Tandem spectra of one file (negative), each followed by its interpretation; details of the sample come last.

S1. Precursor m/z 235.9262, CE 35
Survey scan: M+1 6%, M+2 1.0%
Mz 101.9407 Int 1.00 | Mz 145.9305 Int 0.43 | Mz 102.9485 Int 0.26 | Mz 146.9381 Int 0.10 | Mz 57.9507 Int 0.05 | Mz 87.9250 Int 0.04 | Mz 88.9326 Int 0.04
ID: Likely inorganic or metal-containing ion. (p = 0.80). Retention time: 298 s.

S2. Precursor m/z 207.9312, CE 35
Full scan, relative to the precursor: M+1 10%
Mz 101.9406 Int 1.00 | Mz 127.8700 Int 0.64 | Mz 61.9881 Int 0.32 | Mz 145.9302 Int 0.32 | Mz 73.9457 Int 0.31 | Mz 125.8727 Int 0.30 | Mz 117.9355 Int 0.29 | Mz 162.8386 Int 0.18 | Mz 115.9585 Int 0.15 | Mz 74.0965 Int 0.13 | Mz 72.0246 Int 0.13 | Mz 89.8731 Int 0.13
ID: Likely inorganic or metal-containing ion. (p = 0.80). Retention time: 294 s.

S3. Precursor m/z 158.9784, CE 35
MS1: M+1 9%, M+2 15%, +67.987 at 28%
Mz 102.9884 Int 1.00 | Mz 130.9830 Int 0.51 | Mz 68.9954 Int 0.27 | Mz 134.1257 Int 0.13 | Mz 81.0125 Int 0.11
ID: Likely magnesium adduct ion: MgC3H3O6-. A better scan would help confirm this. (p = 0.84). Retention time: 294 s.

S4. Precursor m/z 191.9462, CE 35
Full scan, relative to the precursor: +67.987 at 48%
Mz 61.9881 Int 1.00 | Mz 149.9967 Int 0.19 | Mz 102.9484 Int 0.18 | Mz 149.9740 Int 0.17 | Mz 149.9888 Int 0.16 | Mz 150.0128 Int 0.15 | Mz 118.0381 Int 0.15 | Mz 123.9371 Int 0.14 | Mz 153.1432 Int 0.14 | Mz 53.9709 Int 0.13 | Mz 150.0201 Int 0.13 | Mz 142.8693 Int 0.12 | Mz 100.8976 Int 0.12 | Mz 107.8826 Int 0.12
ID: Likely inorganic or metal-containing ion. A better scan would help confirm this. (p = 0.78). Retention time: 293 s.

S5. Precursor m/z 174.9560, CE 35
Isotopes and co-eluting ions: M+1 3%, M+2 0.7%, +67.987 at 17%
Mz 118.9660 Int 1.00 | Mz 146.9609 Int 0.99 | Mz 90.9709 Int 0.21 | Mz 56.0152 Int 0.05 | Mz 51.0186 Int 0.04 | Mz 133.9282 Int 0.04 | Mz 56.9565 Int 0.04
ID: Likely calcium adduct ion: CaC3H3O6-. (p = 0.89). Retention time: 294 s.

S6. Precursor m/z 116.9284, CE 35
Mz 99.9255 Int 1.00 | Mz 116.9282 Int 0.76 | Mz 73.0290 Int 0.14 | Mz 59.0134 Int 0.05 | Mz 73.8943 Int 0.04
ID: Likely inorganic or metal-containing ion. A better scan would help confirm this. (p = 0.78). Retention time: 295 s.

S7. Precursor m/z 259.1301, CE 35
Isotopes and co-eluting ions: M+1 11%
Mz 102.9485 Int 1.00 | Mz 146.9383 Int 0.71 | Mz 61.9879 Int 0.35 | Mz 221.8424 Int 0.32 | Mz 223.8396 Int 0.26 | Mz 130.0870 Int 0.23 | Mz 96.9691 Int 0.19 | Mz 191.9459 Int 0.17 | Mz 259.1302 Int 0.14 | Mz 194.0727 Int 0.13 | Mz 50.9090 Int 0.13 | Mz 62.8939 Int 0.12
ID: Composition C11H19N2O5-; not identified further. A better scan would help confirm this. Much of the strong signal is not assigned to this ion. Retention time: 293 s.

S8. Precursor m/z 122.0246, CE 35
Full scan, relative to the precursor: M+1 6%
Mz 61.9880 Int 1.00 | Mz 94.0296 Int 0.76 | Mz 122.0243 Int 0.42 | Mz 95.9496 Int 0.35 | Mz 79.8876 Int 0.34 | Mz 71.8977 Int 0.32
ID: Composition C6H4NO2-; not identified further. A better scan would help confirm this. Much of the strong signal is not assigned to this ion. Retention time: 296 s.

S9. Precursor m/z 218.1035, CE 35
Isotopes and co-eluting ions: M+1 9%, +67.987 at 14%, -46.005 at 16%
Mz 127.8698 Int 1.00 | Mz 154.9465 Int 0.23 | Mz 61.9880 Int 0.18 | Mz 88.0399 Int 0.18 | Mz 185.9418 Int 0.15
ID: Composition C9H16NO5-; not identified further. Much of the strong signal is not assigned to this ion. Retention time: 301 s.

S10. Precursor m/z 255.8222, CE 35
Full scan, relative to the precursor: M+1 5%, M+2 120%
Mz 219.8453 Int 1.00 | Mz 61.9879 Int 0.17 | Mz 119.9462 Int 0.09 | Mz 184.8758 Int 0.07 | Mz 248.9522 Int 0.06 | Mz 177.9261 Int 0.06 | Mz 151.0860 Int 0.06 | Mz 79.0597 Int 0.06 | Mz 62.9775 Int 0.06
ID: Likely inorganic or metal-containing ion. A better scan would help confirm this. (p = 0.78). Retention time: 301 s.

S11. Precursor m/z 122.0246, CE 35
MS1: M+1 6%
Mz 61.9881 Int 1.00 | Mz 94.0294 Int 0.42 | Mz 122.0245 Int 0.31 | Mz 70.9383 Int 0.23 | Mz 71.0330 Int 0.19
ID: Composition C6H4NO2-; not identified further. A better scan would help confirm this. Much of the strong signal is not assigned to this ion. Retention time: 301 s.

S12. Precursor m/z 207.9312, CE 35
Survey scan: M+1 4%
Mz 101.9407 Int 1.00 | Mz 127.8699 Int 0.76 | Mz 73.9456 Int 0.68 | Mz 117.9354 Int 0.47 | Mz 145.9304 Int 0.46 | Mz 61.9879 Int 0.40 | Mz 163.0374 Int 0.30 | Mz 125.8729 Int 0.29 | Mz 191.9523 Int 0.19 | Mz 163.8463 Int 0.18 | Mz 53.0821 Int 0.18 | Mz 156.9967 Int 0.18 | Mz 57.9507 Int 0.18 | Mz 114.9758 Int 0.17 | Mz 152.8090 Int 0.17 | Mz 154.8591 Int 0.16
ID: Likely inorganic or metal-containing ion. (p = 0.80). Retention time: 300 s.

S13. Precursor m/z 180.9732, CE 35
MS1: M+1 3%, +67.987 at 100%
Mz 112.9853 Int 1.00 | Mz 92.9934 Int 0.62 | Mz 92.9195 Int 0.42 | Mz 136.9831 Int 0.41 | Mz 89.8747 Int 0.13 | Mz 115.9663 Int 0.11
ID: Likely inorganic or metal-containing ion. (p = 0.80). Retention time: 294 s.

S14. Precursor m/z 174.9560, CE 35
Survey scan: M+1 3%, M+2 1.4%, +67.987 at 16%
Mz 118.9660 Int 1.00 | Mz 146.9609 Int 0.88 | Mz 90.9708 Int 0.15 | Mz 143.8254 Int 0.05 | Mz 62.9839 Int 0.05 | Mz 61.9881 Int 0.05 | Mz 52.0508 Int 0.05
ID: Likely calcium adduct ion: CaC3H3O6-. (p = 0.89). Retention time: 299 s.

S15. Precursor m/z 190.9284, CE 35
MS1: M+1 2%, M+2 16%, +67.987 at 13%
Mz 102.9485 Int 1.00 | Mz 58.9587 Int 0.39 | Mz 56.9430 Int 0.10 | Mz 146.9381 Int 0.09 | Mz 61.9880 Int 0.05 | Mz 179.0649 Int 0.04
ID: Likely inorganic or metal-containing ion. (p = 0.80). Retention time: 298 s.

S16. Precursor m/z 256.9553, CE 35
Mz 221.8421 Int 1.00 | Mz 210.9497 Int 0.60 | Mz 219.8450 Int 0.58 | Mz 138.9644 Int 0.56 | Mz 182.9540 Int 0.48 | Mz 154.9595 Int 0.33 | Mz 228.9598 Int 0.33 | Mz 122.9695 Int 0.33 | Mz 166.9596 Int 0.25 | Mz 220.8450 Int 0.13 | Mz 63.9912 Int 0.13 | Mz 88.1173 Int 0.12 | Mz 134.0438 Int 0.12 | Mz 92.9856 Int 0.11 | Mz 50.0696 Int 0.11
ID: Likely inorganic or metal-containing ion. (p = 0.80). Retention time: 295 s.

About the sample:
Source: Vibrio cholerae
Instrument: Thermo Fusion Orbitrap
Study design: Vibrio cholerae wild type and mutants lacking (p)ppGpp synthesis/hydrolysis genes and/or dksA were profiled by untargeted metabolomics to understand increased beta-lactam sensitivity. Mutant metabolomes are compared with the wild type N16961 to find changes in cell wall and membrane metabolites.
Sample: method: rp neg; strain: N16961 background; material: bacterial cells; factor: mutanat; sample source: Bacterial origin
Project: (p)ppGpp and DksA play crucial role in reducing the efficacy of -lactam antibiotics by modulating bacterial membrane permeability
